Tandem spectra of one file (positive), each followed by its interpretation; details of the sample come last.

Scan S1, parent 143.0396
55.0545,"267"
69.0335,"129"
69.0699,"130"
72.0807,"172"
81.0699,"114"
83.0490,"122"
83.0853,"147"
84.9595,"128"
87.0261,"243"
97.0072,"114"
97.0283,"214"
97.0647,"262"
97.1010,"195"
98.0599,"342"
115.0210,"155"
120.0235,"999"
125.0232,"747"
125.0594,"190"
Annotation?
Low-mass fragments fit 98.0599 C5H8NO+, 97.0647 C6H9O+, 83.0490 C5H7O+, 81.0699 C6H9+, 69.0699 C5H9+, 69.0335 C4H5O+. RT = 2.5 min

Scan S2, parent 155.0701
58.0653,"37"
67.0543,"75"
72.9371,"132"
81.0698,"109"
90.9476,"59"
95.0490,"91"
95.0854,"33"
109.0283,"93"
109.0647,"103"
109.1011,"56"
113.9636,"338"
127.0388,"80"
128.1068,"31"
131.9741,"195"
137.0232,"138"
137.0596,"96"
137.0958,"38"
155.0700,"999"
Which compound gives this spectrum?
Composition C8H11O3+; not identified further. RT = 2.6 min

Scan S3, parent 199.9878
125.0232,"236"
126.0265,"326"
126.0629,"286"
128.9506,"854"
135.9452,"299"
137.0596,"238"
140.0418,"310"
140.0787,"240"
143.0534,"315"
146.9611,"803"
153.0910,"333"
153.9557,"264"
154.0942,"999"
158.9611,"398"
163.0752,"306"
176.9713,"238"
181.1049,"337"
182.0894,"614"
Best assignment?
Probably not a sample metabolite as such: iron adduct ion, FeC5H8N2O3+. A better scan would help confirm this. RT = 2.7 min

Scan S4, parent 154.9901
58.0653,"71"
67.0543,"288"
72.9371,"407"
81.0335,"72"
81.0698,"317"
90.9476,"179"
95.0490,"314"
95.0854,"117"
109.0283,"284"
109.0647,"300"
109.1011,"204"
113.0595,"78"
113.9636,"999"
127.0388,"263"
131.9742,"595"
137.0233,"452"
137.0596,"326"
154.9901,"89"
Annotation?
Probably not a sample metabolite as such: iron adduct ion, FeC4H7N2O+. RT = 2.7 min

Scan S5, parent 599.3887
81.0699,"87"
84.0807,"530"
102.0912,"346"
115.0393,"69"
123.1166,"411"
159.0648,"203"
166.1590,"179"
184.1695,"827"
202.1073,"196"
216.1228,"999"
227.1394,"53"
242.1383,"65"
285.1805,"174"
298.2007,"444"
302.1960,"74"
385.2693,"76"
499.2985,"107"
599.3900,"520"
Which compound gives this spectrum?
Tentative composition C31H55N2O9+. RT = 2.7 min.
Peaks:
- 81.0699: C6H9+
- 84.0807: C5H10N+
- 102.0912: C5H12NO+
- 115.0393: C5H7O3+
- 123.1166: C9H15+
- 159.0648: C7H11O4+
- 166.1590: C11H20N+
- 184.1695: C11H22NO+
- 202.1073: C9H16NO4+
- 216.1228: C10H18NO4+
- 227.1394: C11H19N2O3+
- 242.1383: C12H20NO4+
- 285.1805: C14H25N2O4+
- 298.2007: C16H28NO4+
- 302.1960: C15H28NO5+
- 385.2693: C20H37N2O5+
- 599.3900: precursor

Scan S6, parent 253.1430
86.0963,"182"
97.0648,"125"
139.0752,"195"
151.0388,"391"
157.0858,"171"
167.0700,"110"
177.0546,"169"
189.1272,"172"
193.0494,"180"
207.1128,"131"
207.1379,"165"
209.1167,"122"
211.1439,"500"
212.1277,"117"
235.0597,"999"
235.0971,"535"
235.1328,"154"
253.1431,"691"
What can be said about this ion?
Precursor loses H2O to 235.1328, CH2O2 to 207.1379, CH2O2 + H2O to 189.1272. Low-mass fragments fit 157.0858 C8H13O3+, 139.0752 C8H11O2+, 97.0648 C6H9O+, 86.0963 C5H12N+. RT = 2.7 min

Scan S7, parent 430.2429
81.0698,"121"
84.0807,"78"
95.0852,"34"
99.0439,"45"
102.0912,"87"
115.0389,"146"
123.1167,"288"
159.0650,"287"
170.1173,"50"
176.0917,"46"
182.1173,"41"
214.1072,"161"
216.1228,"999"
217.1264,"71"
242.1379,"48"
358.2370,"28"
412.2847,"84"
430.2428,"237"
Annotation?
Likely COC(=O)CCC(=O)OCCN1C(C)(C)CC(OC(=O)CCC(=O)OC)CC1(C)C (C21H35NO8, [M+H]+). Likely class: Carboxylic acids and derivatives. RT = 2.8 min.
Possible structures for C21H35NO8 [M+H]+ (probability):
- COC(=O)CCC(=O)OCCN1C(C)(C)CC(OC(=O)CCC(=O)OC)CC1(C)C 76%
- other 24%
Peaks:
- 81.0698: C6H9+
- 84.0807: C5H10N+ tetrahydropyridinium (piperidine type)
- 99.0439: C5H7O2+
- 102.0912: C5H12NO+
- 115.0389: C5H7O3+ (*C(=O)CCC(=O)OC)
- 123.1167: C9H15+
- 159.0650: C7H11O4+ (*CCOC(=O)CCC(=O)OC)
- 170.1173: C9H16NO2+
- 176.0917: C7H14NO4+
- 182.1173: C10H16NO2+
- 214.1072: C10H16NO4+
- 216.1228: C10H18NO4+
- 242.1379: C12H20NO4+ (loss of C9H16O4)
- 430.2428: precursor

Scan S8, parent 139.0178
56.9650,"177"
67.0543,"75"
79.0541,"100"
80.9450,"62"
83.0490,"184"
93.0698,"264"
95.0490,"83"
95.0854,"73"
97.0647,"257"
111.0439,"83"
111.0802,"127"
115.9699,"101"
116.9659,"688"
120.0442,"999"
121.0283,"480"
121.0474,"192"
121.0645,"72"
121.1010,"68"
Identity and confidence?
Unknown. RT = 2.8 min

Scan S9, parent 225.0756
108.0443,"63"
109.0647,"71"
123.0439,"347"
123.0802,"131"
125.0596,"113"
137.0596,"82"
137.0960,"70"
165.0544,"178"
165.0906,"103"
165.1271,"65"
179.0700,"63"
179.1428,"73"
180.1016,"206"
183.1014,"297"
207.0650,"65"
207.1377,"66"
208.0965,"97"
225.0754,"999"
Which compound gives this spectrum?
C11H13O5+; most likely C11H12O5 as [M+H]+. No structure assigned. RT = 2.8 min.
Peaks:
- 109.0647: C7H9O+ (loss of C4H4O4)
- 123.0439: C7H7O2+ (loss of C4H6O3)
- 123.0802: C8H11O+ (loss of C3H2O4)
- 125.0596: C7H9O2+ (loss of C4H4O3)
- 137.0596: C8H9O2+ (loss of C3H4O3)
- 137.0960: C9H13O+ (loss of C2O4)
- 165.0544: C9H9O3+ (loss of C2H4O2)
- 179.0700: C10H11O3+ (loss of CH2O2)
- 207.0650: C11H11O4+ (loss of H2O)
- 225.0754: precursor

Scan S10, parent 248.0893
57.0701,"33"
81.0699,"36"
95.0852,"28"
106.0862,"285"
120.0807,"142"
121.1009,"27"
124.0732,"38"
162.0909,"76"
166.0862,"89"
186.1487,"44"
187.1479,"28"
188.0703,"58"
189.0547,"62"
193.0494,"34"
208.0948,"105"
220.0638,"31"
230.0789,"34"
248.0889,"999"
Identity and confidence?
Tentative composition C11H15NNaO4+. RT = 2.8 min.
Peaks:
- 57.0701: C4H9+ (loss of C7H6NNaO4)
- 81.0699: C6H9+ (loss of C5H6NNaO4)
- 95.0852: C7H11+ (loss of C4H4NNaO4)
- 106.0862: C4H12NO2+ (loss of C7H3NaO2)
- 120.0807: C8H10N+ (loss of C3H5NaO4)
- 124.0732: C5H11NNaO+ (loss of C6H4O3)
- 162.0909: C10H12NO+ (loss of CH3NaO3)
- 166.0862: C9H12NO2+ (loss of C2H3NaO2)
- 188.0703: C11H10NO2+ (loss of H5NaO2)
- 189.0547: C11H9O3+ (loss of H6NNaO)
- 193.0494: C10H9O4+ (loss of CH6NNa)
- 230.0789: C11H13NNaO3+ (loss of H2O)
- 248.0889: precursor

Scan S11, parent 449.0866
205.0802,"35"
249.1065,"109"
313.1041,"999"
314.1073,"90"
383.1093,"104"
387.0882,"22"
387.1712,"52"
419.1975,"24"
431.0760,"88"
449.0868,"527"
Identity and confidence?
[M+Na]+ of C19H22O9S; best candidate, uncertain: Cyclosulfoxicurvularin, CC1CCCC2C(C(=O)c3c(O)cc(O)cc3CC(=O)O1)C(O)(C(=O)O)C[S+]2[O-]. RT = 2.8 min.
Possible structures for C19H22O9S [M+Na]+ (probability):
- Cyclosulfoxicurvularin, CC1CCCC2C(C(=O)c3c(O)cc(O)cc3CC(=O)O1)C(O)(C(=O)O)C[S+]2[O-] 66%
- CC1CCCC(S(=O)CC(=O)C(=O)O)CC(=O)c2c(O)cc(O)cc2CC(=O)O1 (in silico) 3%
- other 31%
Peaks:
- 313.1041: C16H18NaO5+ (loss of C3H4O4S)
- 383.1093: C19H20NaO7+ (loss of H2O2S)
- 431.0760: C19H20NaO8S+ (loss of H2O)
- 449.0868: precursor

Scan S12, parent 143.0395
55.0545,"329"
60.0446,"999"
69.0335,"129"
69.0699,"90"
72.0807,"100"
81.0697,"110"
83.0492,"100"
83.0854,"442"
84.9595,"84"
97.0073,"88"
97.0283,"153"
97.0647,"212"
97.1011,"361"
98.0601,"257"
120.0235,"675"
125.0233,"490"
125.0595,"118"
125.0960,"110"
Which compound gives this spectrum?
Low-mass fragments fit 98.0601 C5H8NO+, 97.0647 C6H9O+, 83.0492 C5H7O+, 81.0697 C6H9+, 69.0699 C5H9+, 69.0335 C4H5O+. RT = 2.8 min

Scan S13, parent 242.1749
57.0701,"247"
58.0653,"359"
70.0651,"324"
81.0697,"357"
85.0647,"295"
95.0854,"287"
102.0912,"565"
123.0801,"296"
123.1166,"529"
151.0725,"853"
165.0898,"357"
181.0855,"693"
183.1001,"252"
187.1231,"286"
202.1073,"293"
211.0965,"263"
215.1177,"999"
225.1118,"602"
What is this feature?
Tentative composition C13H24NO3+. RT = 2.9 min.
Peaks:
- 57.0701: C4H9+ (loss of C9H15NO3)
- 81.0697: C6H9+ (loss of C7H15NO3)
- 85.0647: C5H9O+ (loss of C8H15NO2)
- 95.0854: C7H11+ (loss of C6H13NO3)
- 123.0801: C8H11O+ (loss of C5H13NO2)
- 123.1166: C9H15+ (loss of C4H9NO3)

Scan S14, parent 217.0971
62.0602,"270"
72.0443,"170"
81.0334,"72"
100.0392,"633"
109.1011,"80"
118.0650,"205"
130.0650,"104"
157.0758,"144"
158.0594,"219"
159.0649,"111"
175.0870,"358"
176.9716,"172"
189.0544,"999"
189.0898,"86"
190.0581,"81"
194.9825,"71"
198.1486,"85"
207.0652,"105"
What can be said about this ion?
Composition C12H13N2O2+; not identified further. RT = 2.9 min.
Peaks:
- 62.0602: C2H8NO+ (loss of C10H5NO)
- 72.0443: C3H6NO+ (loss of C9H7NO)
- 81.0334: C5H5O+ (loss of C7H8N2O)
- 100.0392: C4H6NO2+ (loss of C8H7N)
- 118.0650: C8H8N+ (loss of C4H5NO2)
- 130.0650: C9H8N+ (loss of C3H5NO2)
- 157.0758: C10H9N2+ (loss of C2H4O2)
- 158.0594: C10H8NO+ (loss of C2H5NO)
- 175.0870: C10H11N2O+ (loss of C2H2O)

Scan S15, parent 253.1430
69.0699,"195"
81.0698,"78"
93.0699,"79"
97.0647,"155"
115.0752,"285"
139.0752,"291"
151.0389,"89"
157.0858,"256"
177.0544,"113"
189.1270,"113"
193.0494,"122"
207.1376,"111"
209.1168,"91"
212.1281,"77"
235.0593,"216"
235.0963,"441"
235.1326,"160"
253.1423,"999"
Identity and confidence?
C14H21O4+; most likely C14H20O4 as [M+H]+. No structure assigned. RT = 2.9 min.
Peaks:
- 69.0699: C5H9+ (loss of C9H12O4)
- 81.0698: C6H9+ (loss of C8H12O4)
- 93.0699: C7H9+ (loss of C7H12O4)
- 97.0647: C6H9O+ (loss of C8H12O3)
- 115.0752: C6H11O2+ (loss of C8H10O2)
- 139.0752: C8H11O2+ (loss of C6H10O2)
- 151.0389: C8H7O3+ (loss of C6H14O)
- 157.0858: C8H13O3+ (loss of C6H8O)
- 189.1270: C13H17O+ (loss of CH2O2 + H2O)
- 207.1376: C13H19O2+ (loss of CH2O2)
- 209.1168: C12H17O3+ (loss of C2H4O)
- 235.1326: C14H19O3+ (loss of H2O)
- 253.1423: precursor

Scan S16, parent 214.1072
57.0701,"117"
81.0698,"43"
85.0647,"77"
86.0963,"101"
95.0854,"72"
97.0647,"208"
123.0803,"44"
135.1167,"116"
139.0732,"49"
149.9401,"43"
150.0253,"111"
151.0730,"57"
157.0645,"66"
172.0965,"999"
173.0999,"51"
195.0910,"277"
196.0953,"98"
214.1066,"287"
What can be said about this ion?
C10H16NO4+; most likely C10H15NO4 as [M+H]+. No structure assigned. RT = 2.9 min.
Peaks:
- 57.0701: C4H9+ (loss of C6H7NO4)
- 81.0698: C6H9+ (loss of C4H7NO4)
- 85.0647: C5H9O+ (loss of C5H7NO3)
- 86.0963: C5H12N+ (loss of C5H4O4)
- 95.0854: C7H11+ (loss of C3H5NO4)
- 97.0647: C6H9O+ (loss of C4H7NO3)
- 123.0803: C8H11O+ (loss of C2H5NO3)
- 172.0965: C8H14NO3+ (loss of C2H2O)
- 214.1066: precursor

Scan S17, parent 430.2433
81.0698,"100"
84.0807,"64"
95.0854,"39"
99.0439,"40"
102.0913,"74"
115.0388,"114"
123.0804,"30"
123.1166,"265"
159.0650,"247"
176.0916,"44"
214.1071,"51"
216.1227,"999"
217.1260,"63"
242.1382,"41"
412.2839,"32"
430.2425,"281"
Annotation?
Likely COC(=O)CCC(=O)OCCN1C(C)(C)CC(OC(=O)CCC(=O)OC)CC1(C)C (C21H35NO8, [M+H]+). Likely class: Carboxylic acids and derivatives. RT = 2.9 min.
Possible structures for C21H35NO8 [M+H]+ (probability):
- COC(=O)CCC(=O)OCCN1C(C)(C)CC(OC(=O)CCC(=O)OC)CC1(C)C 77%
- other 23%
Peaks:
- 81.0698: C6H9+
- 84.0807: C5H10N+ tetrahydropyridinium (piperidine type)
- 102.0913: C5H12NO+
- 115.0388: C5H7O3+ (*C(=O)CCC(=O)OC)
- 123.1166: C9H15+
- 159.0650: C7H11O4+ (*CCOC(=O)CCC(=O)OC)
- 176.0916: C7H14NO4+
- 214.1071: C10H16NO4+
- 216.1227: C10H18NO4+
- 242.1382: C12H20NO4+ (loss of C9H16O4)
- 430.2425: precursor

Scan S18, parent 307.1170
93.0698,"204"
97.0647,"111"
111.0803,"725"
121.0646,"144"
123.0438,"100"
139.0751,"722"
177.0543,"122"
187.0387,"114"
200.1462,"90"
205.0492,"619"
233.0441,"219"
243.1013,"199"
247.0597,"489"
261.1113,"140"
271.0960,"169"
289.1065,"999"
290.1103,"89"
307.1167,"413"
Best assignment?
[M+H]+ of C16H18O6; a weak lead is 12-oxocurvularin, CC1CCC(=O)CCC(=O)c2c(O)cc(O)cc2CC(=O)O1 or something close to it. RT = 3.0 min.
Possible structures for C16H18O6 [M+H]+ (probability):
- 12-oxocurvularin, CC1CCC(=O)CCC(=O)c2c(O)cc(O)cc2CC(=O)O1 37%
- other 63%
Peaks:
- 93.0698: C7H9+
- 97.0647: C6H9O+
- 111.0803: C7H11O+ (loss of C9H8O5)
- 121.0646: C8H9O+ (loss of C8H10O5)
- 123.0438: C7H7O2+ (loss of C9H12O4)
- 139.0751: C8H11O2+ (loss of C8H8O4)
- 177.0543: C10H9O3+ (loss of C6H10O3)
- 187.0387: C11H7O3+ (loss of C5H12O3)
- 205.0492: C11H9O4+ (loss of C5H10O2)
- 233.0441: C12H9O5+ (loss of C4H10O)
- 243.1013: C15H15O3+ (loss of CH2O2 + H2O)
- 247.0597: C13H11O5+ (loss of C3H8O)
- 261.1113: C15H17O4+ (loss of CH2O2)
- 271.0960: C16H15O4+ (loss of 2 H2O)
- 289.1065: C16H17O5+ (loss of H2O)
- 307.1167: precursor

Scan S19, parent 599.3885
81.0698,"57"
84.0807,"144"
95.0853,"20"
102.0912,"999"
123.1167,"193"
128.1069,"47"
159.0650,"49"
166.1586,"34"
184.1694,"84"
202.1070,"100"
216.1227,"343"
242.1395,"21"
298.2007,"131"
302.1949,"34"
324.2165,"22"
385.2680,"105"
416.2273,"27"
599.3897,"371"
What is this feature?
Tentative formulas, best first: C31H55N2O9+, score 0.47. Low-mass fragments fit 123.1167 C9H15+, 102.0912 C5H12NO+, 84.0807 C5H10N+, 81.0698 C6H9+. RT = 3.1 min

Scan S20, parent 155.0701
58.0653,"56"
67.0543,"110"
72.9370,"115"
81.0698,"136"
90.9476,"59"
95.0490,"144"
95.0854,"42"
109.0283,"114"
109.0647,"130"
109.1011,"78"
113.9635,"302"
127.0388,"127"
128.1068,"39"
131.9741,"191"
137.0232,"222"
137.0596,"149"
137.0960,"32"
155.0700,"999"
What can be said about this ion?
C8H11O3+; most likely C8H10O3 as [M+H]+. No structure assigned. RT = 3.1 min

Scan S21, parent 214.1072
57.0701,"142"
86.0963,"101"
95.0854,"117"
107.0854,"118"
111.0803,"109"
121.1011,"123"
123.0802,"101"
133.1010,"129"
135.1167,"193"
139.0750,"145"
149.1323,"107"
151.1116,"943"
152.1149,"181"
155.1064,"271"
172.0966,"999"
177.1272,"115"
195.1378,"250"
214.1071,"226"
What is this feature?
Tentative composition C10H16NO4+. RT = 3.1 min.
Peaks:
- 57.0701: C4H9+ (loss of C6H7NO4)
- 86.0963: C5H12N+ (loss of C5H4O4)
- 95.0854: C7H11+ (loss of C3H5NO4)
- 107.0854: C8H11+ (loss of C2H5NO4)
- 111.0803: C7H11O+ (loss of C3H5NO3)
- 123.0802: C8H11O+ (loss of C2H5NO3)
- 139.0750: C8H11O2+ (loss of C2H5NO2)
- 155.1064: C9H15O2+ (loss of CHNO2)
- 172.0966: C8H14NO3+ (loss of C2H2O)
- 214.1071: precursor

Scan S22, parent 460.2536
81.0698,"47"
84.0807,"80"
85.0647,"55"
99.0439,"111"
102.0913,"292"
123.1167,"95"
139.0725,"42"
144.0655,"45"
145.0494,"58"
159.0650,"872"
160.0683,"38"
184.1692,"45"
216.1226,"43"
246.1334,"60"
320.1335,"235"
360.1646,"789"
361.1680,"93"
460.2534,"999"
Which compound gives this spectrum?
C22H38NO9+; most likely C22H37NO9 as [M+H]+. No structure assigned. RT = 3.1 min.
Possible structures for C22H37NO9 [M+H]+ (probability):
- COC(=O)CCC(=O)OCCOC(=O)CCC(=O)OCCN1C(C)(C)CC(O)CC1(C)C (in silico) 18%
- other 82%
Peaks:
- 81.0698: C6H9+
- 84.0807: C5H10N+
- 85.0647: C5H9O+
- 99.0439: C5H7O2+
- 102.0913: C5H12NO+
- 123.1167: C9H15+
- 144.0655: C6H10NO3+
- 145.0494: C6H9O4+
- 159.0650: C7H11O4+
- 184.1692: C11H22NO+
- 216.1226: C10H18NO4+
- 246.1334: C11H20NO5+
- 320.1335: C13H22NO8+ (loss of C9H16O)
- 360.1646: C16H26NO8+ (loss of C6H12O)
- 460.2534: precursor

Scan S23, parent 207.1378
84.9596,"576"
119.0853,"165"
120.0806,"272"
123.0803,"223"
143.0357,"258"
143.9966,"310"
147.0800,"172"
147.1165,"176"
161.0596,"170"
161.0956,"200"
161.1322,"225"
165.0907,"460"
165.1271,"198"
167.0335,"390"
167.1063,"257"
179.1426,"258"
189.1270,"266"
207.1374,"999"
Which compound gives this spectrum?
Precursor loses H2O to 189.1270, CO to 179.1426, C3H6 to 165.0907, CH2O2 to 161.1322. Low-mass fragments fit 165.1271 C11H17O+, 161.1322 C12H17+, 147.1165 C11H15+, 123.0803 C8H11O+, 119.0853 C9H11+. RT = 3.3 min

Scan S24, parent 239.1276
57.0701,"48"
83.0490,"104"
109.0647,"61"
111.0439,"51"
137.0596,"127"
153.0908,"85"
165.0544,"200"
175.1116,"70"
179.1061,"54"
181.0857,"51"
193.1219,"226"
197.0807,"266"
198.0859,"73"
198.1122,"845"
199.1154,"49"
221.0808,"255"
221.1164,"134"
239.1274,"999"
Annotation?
C13H19O4+; most likely C13H18O4 as [M+H]+. No structure assigned. RT = 3.4 min.
Peaks:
- 57.0701: C4H9+ (loss of C9H10O4)
- 83.0490: C5H7O+ (loss of C8H12O3)
- 109.0647: C7H9O+ (loss of C6H10O3)
- 111.0439: C6H7O2+ (loss of C7H12O2)
- 137.0596: C8H9O2+ (loss of C5H10O2)
- 153.0908: C9H13O2+ (loss of C4H6O2)
- 165.0544: C9H9O3+ (loss of C4H10O)
- 175.1116: C12H15O+ (loss of CH2O2 + H2O)
- 179.1061: C11H15O2+ (loss of C2H4O2)
- 181.0857: C10H13O3+ (loss of C3H6O)
- 193.1219: C12H17O2+ (loss of CH2O2)
- 197.0807: C10H13O4+ (loss of C3H6)
- 221.1164: C13H17O3+ (loss of H2O)
- 239.1274: precursor

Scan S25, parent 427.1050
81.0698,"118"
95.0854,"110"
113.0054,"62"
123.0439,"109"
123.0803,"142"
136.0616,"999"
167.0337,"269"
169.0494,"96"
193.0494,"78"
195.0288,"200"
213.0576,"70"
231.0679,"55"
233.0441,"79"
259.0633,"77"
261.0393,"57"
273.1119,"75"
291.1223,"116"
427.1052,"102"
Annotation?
C19H23O9S+; most likely C19H22O9S as [M+H]+. No structure assigned. RT = 3.5 min.
Possible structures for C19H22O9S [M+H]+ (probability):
- Cyclosulfoxicurvularin, CC1CCCC2C(C(=O)c3c(O)cc(O)cc3CC(=O)O1)C(O)(C(=O)O)C[S+]2[O-] 13%
- other 87%
Peaks:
- 81.0698: C6H9+
- 95.0854: C7H11+
- 113.0054: C5H5OS+
- 123.0439: C7H7O2+
- 123.0803: C8H11O+
- 167.0337: C8H7O4+
- 169.0494: C8H9O4+
- 193.0494: C10H9O4+
- 195.0288: C9H7O5+
- 213.0576: C10H13O3S+
- 231.0679: C10H15O4S+ (loss of C9H8O5)
- 233.0441: C12H9O5+ (loss of C7H14O4S)
- 259.0633: C11H15O5S+ (loss of C8H8O4)
- 261.0393: C13H9O6+ (loss of C6H14O3S)
- 273.1119: C16H17O4+ (loss of C3H6O5S)
- 291.1223: C16H19O5+ (loss of C3H4O4S)
- 427.1052: precursor

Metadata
Sample origin: Alternaria
Mass spectrometer: Q Exactive
Study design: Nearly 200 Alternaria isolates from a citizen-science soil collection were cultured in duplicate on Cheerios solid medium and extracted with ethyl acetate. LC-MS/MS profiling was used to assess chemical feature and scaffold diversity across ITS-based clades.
Extract: ethyl acetate
Method: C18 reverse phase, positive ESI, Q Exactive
Time: 3 weeks
Material: fungal culture extract
Project: Chemical and Genetic Fungal Diversity
